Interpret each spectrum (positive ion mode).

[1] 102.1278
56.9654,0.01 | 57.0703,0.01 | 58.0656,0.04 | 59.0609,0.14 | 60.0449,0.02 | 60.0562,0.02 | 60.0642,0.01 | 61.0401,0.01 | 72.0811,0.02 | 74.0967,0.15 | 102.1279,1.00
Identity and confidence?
Losses from the precursor: C2H4 to 74.0967. [M+H]+ of C6H15N, probably Triethylamine, CCN(CC)CC. Likely class: Organonitrogen compounds. (p = 0.80). tR 378 s.
Ranked candidates for C6H15N [M+H]+: Triethylamine, CCN(CC)CC, p=80%; something else, p=20%

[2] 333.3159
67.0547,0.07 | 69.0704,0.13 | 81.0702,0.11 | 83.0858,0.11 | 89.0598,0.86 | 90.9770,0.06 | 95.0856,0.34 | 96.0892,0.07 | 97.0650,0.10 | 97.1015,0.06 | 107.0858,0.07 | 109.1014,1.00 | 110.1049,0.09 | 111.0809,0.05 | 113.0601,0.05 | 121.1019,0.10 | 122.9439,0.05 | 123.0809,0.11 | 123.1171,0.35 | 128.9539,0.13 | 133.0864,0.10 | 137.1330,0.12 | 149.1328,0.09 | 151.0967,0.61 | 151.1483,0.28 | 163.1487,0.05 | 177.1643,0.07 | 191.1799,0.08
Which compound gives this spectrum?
Best ion formula, uncertain: C23H41O+. This ion alone may not settle the call. (p = 0.76). tR 378 s.

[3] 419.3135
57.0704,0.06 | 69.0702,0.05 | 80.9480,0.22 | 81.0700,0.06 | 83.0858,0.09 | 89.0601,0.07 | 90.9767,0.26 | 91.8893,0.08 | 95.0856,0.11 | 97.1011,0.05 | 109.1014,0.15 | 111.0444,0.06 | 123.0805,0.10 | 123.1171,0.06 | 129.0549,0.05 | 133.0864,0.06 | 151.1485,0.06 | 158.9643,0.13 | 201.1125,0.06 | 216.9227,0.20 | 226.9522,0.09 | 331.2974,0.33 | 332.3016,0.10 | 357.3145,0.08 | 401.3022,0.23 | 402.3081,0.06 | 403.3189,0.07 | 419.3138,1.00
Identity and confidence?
Losses from the precursor: H2O to 401.3022. Ion C24H44NaO4+, likely [M+Na]+ of C24H44O4; structure open. (p = 0.86). tR 379 s.

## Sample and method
Species: Mus musculus
Instrument: Q Exactive
Study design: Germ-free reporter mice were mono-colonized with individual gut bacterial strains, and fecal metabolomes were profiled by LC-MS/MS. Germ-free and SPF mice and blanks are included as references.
Sample: treatment: mono-colonized with Prevotella copri; material: feces
Dataset: Mono-Colonized GF Reporter Mice
Keywords: Germ-free, Mouse
